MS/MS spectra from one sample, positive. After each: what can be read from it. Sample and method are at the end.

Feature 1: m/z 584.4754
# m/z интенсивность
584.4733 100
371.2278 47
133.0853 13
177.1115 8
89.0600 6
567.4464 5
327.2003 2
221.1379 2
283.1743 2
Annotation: Precursor loses NH3 to 567.4464. Likely formula C30H62O9 ([M+NH4]+, ion C30H66NO9+). Confidence 0.81. RT 2.3 min.
Structure candidates for C30H62O9 [M+NH4]+, most likely first: CCCCCCCCCCCCCCOCCOCCOCCOCCOCCOCCOCCOCCO (0.43) | CCCCCCCCCCCCC(C)OCCOCCOCCOCCOCCOCCOCCOCCO (in silico) (0.05) | something else (0.52)

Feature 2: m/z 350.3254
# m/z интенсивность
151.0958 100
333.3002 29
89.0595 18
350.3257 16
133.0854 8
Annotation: Precursor loses NH3 to 333.3002. Tentatively 2-[2-(2-tridecoxyethoxy)ethoxy]ethanol, CCCCCCCCCCCCCOCCOCCOCCO or a related isomer (C19H40O4, [M+NH4]+). Likely class: Organooxygen compounds. Confidence 0.51. RT 2.3 min.
Structure candidates for C19H40O4 [M+NH4]+, most likely first: 2-[2-(2-tridecoxyethoxy)ethoxy]ethanol, CCCCCCCCCCCCCOCCOCCOCCO (0.51) | something else (0.49)

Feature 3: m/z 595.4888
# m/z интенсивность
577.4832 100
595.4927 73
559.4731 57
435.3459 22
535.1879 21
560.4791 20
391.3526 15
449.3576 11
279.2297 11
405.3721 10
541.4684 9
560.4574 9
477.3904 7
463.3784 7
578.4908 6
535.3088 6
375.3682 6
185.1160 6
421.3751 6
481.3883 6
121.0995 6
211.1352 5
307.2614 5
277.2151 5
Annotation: Ion formula probably C36H67O6+. This scan alone may not settle the call. Confidence 0.83. RT 2.3 min.

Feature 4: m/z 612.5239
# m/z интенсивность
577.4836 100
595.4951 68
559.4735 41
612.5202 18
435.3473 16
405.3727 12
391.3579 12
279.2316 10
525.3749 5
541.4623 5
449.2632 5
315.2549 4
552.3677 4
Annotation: Precursor loses NH3 to 595.4951, H2O + NH3 to 577.4836. Likely formula C36H66O6 ([M+NH4]+, ion C36H70NO6+). Confidence 0.86. RT 2.4 min.

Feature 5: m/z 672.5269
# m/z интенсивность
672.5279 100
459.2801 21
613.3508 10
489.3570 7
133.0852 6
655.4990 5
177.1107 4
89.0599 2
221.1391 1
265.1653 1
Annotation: Precursor loses NH3 to 655.4990. Likely formula C34H70O11 ([M+NH4]+, ion C34H74NO11+). Likely class: Organooxygen compounds. Confidence 0.84. RT 2.4 min.
Structure candidates for C34H70O11 [M+NH4]+, most likely first: CCCCCCCCCCCCCCOCCOCCOCCOCCOCCOCCOCCOCCOCCOCCO (0.35) | CCCCCCCCCCCCC(C)OCCOCCOCCOCCOCCOCCOCCOCCOCCOCCO (in silico) (0.05) | something else (0.60)

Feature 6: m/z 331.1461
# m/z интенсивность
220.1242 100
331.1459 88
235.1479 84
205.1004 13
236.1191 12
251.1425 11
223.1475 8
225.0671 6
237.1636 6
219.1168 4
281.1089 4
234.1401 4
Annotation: Tentative formulas, best first: C20H24ClO2+, score 0.56; C18H20FN2O3+, score 0.20; C18H23N2O2S+, score 0.15. RT 2.4 min.

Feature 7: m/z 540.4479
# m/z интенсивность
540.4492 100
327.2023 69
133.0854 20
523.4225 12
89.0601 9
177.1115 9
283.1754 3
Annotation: Precursor loses NH3 to 523.4225. Likely formula C28H58O8 ([M+NH4]+, ion C28H62NO8+). Confidence 0.87. RT 2.4 min.
Structure candidates for C28H58O8 [M+NH4]+, most likely first: CCCCCCCCCCCCCCOCCOCCOCCOCCOCCOCCOCCO (0.26) | CCCCCCCCCCCCC(C)OCCOCCOCCOCCOCCOCCOCCO (in silico) (0.06) | something else (0.68)

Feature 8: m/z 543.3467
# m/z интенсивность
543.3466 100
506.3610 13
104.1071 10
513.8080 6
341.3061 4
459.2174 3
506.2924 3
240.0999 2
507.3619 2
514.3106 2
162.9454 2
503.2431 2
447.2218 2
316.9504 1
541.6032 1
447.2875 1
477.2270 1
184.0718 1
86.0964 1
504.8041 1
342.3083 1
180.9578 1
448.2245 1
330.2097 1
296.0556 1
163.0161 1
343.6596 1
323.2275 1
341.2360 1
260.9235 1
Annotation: Low-mass fragments fit 104.1071 C5H14NO+, 86.0964 C5H12N+. RT 2.5 min.

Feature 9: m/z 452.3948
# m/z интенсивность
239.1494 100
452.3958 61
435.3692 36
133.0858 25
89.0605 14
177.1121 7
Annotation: Precursor loses NH3 to 435.3692. Tentatively CCCCCCCCCCCCCCOCCOCCOCCOCCOCCO or a related isomer (C24H50O6, [M+NH4]+). Likely class: Organooxygen compounds. Confidence 0.51. RT 2.6 min.
Structure candidates for C24H50O6 [M+NH4]+, most likely first: CCCCCCCCCCCCCCOCCOCCOCCOCCOCCO (0.43) | CCCCCCCCCCCCC(C)OCCOCCOCCOCCOCCO (in silico) (0.05) | something else (0.52)

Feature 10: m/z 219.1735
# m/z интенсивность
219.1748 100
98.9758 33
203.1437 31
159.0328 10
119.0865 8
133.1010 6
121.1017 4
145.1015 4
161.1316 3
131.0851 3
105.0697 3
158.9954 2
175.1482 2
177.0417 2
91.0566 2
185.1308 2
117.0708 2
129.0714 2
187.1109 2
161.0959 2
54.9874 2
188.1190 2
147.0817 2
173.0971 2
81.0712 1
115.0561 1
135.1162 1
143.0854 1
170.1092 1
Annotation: Ion formula C15H23O+; adduct and structure open. Confidence 1.00. RT 2.6 min.
Structure candidates for C15H24O2 [M+H-H2O]+, most likely first: 3,5-Di-tert-butyl-4-hydroxybenzyl alcohol, CC(C)(C)c1cc(CO)cc(C(C)(C)C)c1O (0.30) | something else (0.70)

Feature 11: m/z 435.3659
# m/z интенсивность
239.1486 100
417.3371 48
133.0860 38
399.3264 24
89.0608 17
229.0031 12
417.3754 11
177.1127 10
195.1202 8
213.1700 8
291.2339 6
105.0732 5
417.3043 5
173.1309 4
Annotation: Ion formula probably C24H51O6+. Confidence 0.54. RT 2.6 min.
Structure candidates for C24H50O6 [M+H]+, most likely first: CCCCCCCCCCCCCCOCCOCCOCCOCCOCCO (0.38) | something else (0.62)

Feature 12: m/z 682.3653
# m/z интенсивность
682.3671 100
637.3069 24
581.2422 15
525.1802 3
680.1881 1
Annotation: Precursor loses C2H7N to 637.3069. Tentative formulas, best first: C31H56NO15+, score 0.26. RT 2.6 min.

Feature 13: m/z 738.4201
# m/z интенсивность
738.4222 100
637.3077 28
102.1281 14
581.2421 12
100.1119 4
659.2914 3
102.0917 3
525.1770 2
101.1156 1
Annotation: Low-mass fragments fit 102.1281 C6H16N+, 100.1119 C6H14N+. RT 2.7 min.

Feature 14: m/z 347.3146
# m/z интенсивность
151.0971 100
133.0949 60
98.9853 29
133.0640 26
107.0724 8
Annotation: Ion formula C20H43O4+; adduct and structure open. This scan alone may not settle the call. RT 2.7 min.

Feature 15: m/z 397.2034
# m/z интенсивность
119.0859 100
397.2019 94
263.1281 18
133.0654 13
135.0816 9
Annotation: Ion formula C24H29O5+; adduct and structure open. Confidence 0.94. RT 2.7 min.
Structure candidates for C24H30O6 [M+H-H2O]+, most likely first: Dimethyldibenzylidene sorbitol, Cc1ccc(C2OC3COC(c4ccc(C)c(C)c4)OC3C(C(O)CO)O2)cc1C (0.21) | Cc1ccc(C)c(C2OC3COC(c4cc(C)ccc4C)OC3C(C(O)CO)O2)c1 (0.04) | something else (0.75)

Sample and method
Preparation in this study: Serum lipid extraction.
Run type: pooled QC
Method: LC-QTOF positive mode
Project: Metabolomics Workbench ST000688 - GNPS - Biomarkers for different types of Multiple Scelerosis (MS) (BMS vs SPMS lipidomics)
